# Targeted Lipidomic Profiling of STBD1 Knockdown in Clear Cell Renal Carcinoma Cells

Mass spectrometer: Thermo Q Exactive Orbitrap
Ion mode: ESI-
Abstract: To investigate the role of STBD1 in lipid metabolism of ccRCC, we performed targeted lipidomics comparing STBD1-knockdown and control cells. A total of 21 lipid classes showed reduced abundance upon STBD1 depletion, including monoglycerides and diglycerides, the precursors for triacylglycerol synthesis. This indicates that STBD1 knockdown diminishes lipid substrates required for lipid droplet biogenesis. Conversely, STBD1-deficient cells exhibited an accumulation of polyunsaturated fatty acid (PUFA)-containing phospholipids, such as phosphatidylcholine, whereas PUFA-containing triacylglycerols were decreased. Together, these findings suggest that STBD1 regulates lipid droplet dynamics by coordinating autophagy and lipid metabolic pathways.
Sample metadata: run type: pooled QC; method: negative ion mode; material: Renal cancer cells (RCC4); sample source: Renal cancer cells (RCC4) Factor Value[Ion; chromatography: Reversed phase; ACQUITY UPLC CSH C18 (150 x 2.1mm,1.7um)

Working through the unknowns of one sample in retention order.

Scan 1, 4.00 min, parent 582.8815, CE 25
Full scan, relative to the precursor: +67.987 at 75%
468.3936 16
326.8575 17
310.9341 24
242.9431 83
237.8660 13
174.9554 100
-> Likely inorganic or metal-containing ion.

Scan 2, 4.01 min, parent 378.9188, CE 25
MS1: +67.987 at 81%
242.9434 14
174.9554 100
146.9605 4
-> Likely inorganic or metal-containing ion.

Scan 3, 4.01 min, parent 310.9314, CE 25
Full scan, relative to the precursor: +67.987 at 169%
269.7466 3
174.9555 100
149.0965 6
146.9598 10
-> Likely inorganic or metal-containing ion.

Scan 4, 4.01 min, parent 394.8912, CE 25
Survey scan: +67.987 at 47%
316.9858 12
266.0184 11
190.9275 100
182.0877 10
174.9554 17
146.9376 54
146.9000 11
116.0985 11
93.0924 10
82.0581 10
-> Likely inorganic or metal-containing ion.

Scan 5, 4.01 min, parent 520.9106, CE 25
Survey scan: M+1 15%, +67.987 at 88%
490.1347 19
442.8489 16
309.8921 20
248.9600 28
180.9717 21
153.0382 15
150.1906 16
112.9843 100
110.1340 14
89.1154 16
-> Likely inorganic or metal-containing ion.

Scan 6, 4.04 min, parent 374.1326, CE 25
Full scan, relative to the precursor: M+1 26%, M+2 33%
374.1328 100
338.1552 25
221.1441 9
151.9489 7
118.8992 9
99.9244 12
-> Mass differences fit HCl to 338.1552. Tentative composition C21H22ClFNO2-.

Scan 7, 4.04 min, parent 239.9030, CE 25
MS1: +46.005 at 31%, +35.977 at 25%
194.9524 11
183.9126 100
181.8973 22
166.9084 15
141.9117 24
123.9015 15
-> Likely inorganic or metal-containing ion.

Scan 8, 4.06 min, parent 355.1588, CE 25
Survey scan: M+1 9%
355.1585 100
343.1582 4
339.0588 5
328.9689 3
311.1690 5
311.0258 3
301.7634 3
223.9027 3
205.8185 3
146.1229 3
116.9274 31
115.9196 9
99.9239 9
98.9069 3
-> Probably not a sample metabolite as such: iron adduct ion, FeC17H31O4-.

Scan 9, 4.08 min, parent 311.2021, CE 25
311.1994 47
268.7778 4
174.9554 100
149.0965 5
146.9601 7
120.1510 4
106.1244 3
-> Tentative composition C21H27O2-. Much of the strong signal is not assigned to this ion. The spectrum may be mixed.

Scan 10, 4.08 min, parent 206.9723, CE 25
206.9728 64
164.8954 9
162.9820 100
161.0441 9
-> Likely inorganic or metal-containing ion. This scan alone may not settle the call.

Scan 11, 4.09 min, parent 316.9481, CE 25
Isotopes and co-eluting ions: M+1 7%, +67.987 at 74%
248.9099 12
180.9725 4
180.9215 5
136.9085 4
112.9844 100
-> Likely inorganic or metal-containing ion.

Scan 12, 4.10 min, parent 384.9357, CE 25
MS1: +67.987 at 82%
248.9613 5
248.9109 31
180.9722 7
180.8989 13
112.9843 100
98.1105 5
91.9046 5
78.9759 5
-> Probably not a sample metabolite as such: salt cluster ion, C6O6F9Na2-.

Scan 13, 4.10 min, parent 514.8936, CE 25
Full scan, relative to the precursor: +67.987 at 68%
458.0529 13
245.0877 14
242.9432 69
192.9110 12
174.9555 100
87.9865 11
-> Likely inorganic or metal-containing ion.

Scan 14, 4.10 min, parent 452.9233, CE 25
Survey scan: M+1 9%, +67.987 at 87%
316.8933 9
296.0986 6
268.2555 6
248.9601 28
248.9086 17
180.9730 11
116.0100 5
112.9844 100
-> Likely inorganic or metal-containing ion.

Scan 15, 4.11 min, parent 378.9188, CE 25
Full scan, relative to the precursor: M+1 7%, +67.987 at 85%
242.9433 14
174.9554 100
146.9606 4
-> Likely inorganic or metal-containing ion.
